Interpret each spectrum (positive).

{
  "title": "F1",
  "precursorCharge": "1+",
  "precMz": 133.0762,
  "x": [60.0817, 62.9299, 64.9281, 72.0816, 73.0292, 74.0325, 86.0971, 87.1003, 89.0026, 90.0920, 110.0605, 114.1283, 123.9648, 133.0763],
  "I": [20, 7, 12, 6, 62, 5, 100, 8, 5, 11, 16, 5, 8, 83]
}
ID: The ion is C8H9N2+. May be an in-source fragment. Some main peaks are unassigned, so the spectrum may be mixed. Elutes at 350 s.

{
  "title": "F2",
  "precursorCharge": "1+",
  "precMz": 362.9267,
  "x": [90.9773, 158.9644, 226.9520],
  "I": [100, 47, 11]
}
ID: Likely salt cluster ion: C5H5O10Na6+. Elutes at 350 s.

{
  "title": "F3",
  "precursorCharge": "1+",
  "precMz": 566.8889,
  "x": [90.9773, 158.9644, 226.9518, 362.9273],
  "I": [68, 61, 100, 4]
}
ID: Likely inorganic or metal-containing ion. Elutes at 350 s.

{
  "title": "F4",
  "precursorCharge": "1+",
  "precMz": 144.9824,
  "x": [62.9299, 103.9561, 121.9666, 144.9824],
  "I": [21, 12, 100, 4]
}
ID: Likely inorganic or metal-containing ion. Elutes at 351 s.

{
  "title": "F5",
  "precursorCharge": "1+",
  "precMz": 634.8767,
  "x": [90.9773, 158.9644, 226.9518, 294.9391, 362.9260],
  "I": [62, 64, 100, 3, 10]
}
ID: Likely inorganic or metal-containing ion. Elutes at 351 s.

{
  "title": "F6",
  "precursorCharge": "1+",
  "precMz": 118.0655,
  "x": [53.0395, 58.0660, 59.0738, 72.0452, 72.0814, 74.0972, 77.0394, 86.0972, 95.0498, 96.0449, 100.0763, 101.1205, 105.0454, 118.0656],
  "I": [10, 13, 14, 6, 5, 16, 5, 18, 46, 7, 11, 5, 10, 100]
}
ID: The ion is C8H8N+. Elutes at 347 s.

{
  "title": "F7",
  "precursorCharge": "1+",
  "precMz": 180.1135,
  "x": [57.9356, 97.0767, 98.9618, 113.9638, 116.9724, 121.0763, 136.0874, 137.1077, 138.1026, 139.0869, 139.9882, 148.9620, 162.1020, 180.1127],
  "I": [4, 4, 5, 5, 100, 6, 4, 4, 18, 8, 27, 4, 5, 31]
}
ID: Ion formula probably C9H14N3O+. A better scan would help confirm this. Some main peaks are unassigned, so the spectrum may be mixed. Elutes at 345 s.

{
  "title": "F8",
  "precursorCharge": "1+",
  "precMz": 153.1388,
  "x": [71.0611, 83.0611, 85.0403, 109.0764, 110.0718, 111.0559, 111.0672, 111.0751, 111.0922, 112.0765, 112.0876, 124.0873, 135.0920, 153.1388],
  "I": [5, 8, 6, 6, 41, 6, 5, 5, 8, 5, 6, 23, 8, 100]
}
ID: Ion formula probably C9H17N2+. A better scan would help confirm this. Elutes at 347 s.

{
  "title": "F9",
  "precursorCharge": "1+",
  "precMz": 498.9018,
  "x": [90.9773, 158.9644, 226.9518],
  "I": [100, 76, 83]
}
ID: Likely salt cluster ion: C7H3O10F6Na6+. Elutes at 350 s.

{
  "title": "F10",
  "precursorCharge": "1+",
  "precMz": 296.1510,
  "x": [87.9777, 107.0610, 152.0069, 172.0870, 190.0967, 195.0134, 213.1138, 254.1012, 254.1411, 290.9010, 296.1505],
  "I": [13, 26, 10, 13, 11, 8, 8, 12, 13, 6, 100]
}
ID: Neutral losses: C2H2O to 254.1411. Fragments with one fitting formula: 107.0610 C6H7N2+. Elutes at 345 s.

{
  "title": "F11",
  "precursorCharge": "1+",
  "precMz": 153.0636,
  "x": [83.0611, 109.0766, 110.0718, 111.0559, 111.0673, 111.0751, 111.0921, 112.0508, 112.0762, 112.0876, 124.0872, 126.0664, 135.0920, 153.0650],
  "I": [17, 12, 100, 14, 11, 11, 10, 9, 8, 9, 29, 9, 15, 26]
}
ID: Fragments with one fitting formula: 112.0508 C4H6N3O+, 111.0673 C4H7N4+, 111.0559 C5H7N2O+, 83.0611 C4H7N2+. Elutes at 346 s.

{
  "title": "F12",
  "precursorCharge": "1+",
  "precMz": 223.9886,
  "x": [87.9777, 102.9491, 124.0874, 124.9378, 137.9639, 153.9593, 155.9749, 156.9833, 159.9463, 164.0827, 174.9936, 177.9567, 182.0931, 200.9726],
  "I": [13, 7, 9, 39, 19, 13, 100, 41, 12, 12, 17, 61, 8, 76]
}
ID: Likely inorganic or metal-containing ion. Elutes at 348 s.

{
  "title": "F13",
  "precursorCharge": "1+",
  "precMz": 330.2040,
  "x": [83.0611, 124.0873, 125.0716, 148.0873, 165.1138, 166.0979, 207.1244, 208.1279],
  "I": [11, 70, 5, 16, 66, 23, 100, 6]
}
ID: Fragments with one fitting formula: 166.0979 C8H12N3O+, 165.1138 C8H13N4+, 124.0873 C6H10N3+, 83.0611 C4H7N2+. Elutes at 351 s.

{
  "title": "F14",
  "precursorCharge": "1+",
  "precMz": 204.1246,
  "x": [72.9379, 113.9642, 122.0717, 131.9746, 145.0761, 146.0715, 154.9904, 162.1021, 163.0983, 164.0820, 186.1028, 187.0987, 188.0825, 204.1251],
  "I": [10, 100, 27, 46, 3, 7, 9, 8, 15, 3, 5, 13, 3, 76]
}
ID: Ion formula probably C10H14N5+. The call may need more than this one scan. Elutes at 352 s.

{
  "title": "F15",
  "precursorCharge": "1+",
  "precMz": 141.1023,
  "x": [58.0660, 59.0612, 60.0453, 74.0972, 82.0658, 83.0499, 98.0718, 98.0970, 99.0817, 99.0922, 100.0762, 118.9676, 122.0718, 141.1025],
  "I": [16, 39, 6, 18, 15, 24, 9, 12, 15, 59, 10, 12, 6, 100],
  "ion": ["C3H8N+ loss of C4H5NO", "C2H7N2+ loss of C5H6O", "C2H6NO+ loss of C5H7N", "C4H12N+ loss of C3HNO", "C5H8N+ loss of C2H5NO", "C5H7O+ loss of C2H6N2", "", "C6H12N+ loss of HNCO", "C6H11O+ loss of CH2N2", "C5H11N2+ loss of C2H2O", "C5H10NO+ loss of C2H3N", "", "", "C7H13N2O+ precursor"]
}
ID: Likely formula C7H12N2O ([M+H]+, ion C7H13N2O+). Elutes at 350 s.

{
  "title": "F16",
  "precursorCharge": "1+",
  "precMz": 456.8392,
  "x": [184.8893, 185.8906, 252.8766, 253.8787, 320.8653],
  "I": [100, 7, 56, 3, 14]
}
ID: Likely inorganic or metal-containing ion. Elutes at 351 s.

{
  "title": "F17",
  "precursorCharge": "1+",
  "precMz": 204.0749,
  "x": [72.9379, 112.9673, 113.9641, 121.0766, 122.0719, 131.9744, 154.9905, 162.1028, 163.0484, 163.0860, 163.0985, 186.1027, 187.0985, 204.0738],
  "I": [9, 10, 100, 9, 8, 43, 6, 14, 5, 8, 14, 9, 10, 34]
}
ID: Ion formula probably C8H11N3NaO2+. Another ion of the same compound would help confirm this. Elutes at 346 s.

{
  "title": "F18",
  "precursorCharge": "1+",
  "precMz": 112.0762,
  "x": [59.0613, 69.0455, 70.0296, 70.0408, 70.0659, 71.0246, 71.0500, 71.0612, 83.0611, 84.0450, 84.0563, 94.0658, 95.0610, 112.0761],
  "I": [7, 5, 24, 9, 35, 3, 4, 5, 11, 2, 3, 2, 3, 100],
  "ion": ["", "", "C3H4NO+ loss of C3H6", "", "C4H8N+ loss of C2H2O", "", "C4H7O+ loss of C2H3N", "", "", "C4H6NO+ loss of C2H4", "", "C6H8N+ loss of H2O", "", "C6H10NO+ precursor"]
}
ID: Likely formula C6H9NO ([M+H]+, ion C6H10NO+). Elutes at 346 s.

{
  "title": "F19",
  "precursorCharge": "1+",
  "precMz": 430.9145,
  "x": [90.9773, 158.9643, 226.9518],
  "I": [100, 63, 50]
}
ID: Likely salt cluster ion: C6H6O12Na7+. Elutes at 349 s.

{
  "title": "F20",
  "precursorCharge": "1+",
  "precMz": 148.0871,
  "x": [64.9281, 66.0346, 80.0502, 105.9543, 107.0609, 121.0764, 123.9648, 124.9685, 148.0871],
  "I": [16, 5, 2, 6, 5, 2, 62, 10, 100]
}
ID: Ion formula probably C8H10N3+. Elutes at 349 s.

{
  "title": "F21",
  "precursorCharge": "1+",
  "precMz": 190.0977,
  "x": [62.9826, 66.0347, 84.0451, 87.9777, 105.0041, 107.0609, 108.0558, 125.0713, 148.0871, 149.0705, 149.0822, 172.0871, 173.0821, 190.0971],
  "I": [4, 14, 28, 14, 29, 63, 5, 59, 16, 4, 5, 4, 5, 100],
  "ion": ["", "C4H4N+", "C4H6NO+", "", "", "C6H7N2+ loss of C4H5NO", "C5H6N3+ loss of C5H6O", "C6H9N2O+ loss of C4H3N", "C8H10N3+ loss of C2H2O", "", "", "C10H10N3+ loss of H2O", "", "C10H12N3O+ precursor"]
}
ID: Likely formula C10H11N3O ([M+H]+, ion C10H12N3O+). Elutes at 344 s.
Possible structures for C10H11N3O [M+H]+ (probability): Cc1cc(C)n2c(=O)cc(C)nc2n1 (in silico), p=0.16; other, p=0.84

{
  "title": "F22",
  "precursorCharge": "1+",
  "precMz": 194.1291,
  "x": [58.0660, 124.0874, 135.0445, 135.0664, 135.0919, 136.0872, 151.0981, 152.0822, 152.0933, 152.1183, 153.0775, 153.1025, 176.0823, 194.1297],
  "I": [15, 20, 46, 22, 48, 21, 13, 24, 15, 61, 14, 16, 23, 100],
  "ion": ["C3H8N+", "C6H10N3+ loss of C4H6O", "", "", "C8H11N2+ loss of C2H5NO", "C7H10N3+ loss of C3H6O", "", "C7H10N3O+ loss of C3H6", "", "C8H14N3+ loss of C2H2O", "", "C8H13N2O+ loss of C2H3N", "", "C10H16N3O+ precursor"]
}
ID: Ion formula probably C10H16N3O+. Elutes at 348 s.

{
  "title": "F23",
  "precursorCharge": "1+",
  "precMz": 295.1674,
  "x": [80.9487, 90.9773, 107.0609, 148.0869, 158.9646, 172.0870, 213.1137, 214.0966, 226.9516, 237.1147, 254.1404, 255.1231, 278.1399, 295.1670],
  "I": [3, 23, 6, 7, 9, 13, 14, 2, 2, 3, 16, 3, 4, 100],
  "ion": ["", "", "C6H7N2+", "C8H10N3+", "", "C10H10N3+", "C12H13N4+ loss of C4H6N2", "", "", "C14H13N4+ loss of C2H6N2", "C14H16N5+ loss of C2H3N", "", "", "C16H19N6+ precursor"]
}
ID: The ion is C16H19N6+. Elutes at 353 s.

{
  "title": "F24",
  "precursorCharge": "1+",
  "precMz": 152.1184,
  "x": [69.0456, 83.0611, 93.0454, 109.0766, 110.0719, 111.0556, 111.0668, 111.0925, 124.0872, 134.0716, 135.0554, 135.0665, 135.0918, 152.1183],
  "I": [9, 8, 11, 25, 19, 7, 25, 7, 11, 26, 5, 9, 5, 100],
  "ion": ["C3H5N2+ loss of C5H9N", "C4H7N2+ loss of C4H7N", "C5H5N2+ loss of C3H9N", "C6H9N2+ loss of C2H5N", "C5H8N3+ loss of C3H6", "", "", "C6H11N2+ loss of C2H3N", "C6H10N3+ loss of C2H4", "", "", "", "C8H11N2+ loss of NH3", "C8H14N3+ precursor"]
}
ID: Likely formula C8H13N3 ([M+H]+, ion C8H14N3+). Elutes at 352 s.

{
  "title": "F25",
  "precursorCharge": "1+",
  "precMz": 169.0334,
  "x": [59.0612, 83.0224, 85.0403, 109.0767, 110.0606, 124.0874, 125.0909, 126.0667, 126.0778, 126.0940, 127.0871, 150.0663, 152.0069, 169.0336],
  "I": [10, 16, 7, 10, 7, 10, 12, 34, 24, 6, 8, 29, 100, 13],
  "ion": ["", "", "C3H5N2O+ loss of HN2NaO2", "", "", "", "", "", "", "", "", "", "C3H3N3NaO3+ loss of NH3", "C3H6N4NaO3+ precursor"]
}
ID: [M+Na]+ of C3H6N4O3; a weak lead is Triuret, NC(=O)NC(=O)NC(N)=O or something close to it. Likely class: Organic carbonic acids and derivatives. Elutes at 345 s.
Possible structures for C3H6N4O3 [M+Na]+ (probability): Triuret, NC(=O)NC(=O)NC(N)=O, p=0.43; other, p=0.57

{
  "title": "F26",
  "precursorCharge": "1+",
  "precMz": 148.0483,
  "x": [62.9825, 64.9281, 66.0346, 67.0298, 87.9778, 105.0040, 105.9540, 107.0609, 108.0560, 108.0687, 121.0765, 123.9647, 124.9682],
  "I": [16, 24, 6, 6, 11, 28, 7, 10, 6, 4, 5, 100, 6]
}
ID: Fragments with one fitting formula: 108.0560 C5H6N3+, 67.0298 C3H3N2+, 66.0346 C4H4N+. Elutes at 344 s.

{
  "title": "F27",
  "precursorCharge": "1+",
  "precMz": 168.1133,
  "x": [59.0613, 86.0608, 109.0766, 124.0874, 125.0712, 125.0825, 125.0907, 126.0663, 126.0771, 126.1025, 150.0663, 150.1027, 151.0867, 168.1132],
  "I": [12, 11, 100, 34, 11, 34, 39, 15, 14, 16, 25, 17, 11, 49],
  "ion": ["C2H7N2+", "C4H8NO+ loss of C4H6N2", "C6H9N2+ loss of C2H5NO", "C6H10N3+ loss of C2H4O", "C6H9N2O+ loss of C2H5N", "", "", "C5H8N3O+ loss of C3H6", "", "C6H12N3+ loss of C2H2O", "", "C8H12N3+ loss of H2O", "C8H11N2O+ loss of NH3", "C8H14N3O+ precursor"]
}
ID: Likely formula C8H13N3O ([M+H]+, ion C8H14N3O+). Elutes at 353 s.

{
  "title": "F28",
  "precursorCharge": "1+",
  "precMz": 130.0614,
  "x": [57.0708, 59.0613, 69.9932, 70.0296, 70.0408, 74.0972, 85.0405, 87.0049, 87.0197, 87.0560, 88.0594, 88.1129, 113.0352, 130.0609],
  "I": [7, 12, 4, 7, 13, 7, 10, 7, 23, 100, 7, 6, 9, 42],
  "ion": ["", "C2H7N2+ loss of C2HNO2", "C2NO2+ loss of C2H8N2", "C3H4NO+ loss of CH4N2O", "", "", "C3H5N2O+ loss of CH3NO", "", "C2H3N2O2+ loss of C2H5N", "C3H7N2O+ loss of HNCO", "", "", "C4H5N2O2+ loss of NH3", "C4H8N3O2+ precursor"]
}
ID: Likely formula C4H7N3O2 ([M+H]+, ion C4H8N3O2+). Elutes at 345 s.

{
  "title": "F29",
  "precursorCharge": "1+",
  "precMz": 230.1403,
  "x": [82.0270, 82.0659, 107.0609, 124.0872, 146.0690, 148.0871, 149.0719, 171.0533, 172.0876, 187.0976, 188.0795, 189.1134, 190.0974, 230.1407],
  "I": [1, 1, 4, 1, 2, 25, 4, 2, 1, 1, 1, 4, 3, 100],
  "ion": ["", "", "C6H7N2+", "C6H10N3+", "", "C8H10N3+ loss of C4H6N2", "", "", "C10H10N3+ loss of C2H6N2", "", "", "", "", "C12H16N5+ precursor"]
}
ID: Likely formula C12H15N5 ([M+H]+, ion C12H16N5+). A better scan would help confirm this. Elutes at 344 s.

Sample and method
Instrument: Q Exactive
Run details: run type: blank; method: C18 RP UHPLC, Q Exactive, positive mode
Title: Lab Serum Samples 11122019
Tags: Mouse, serum
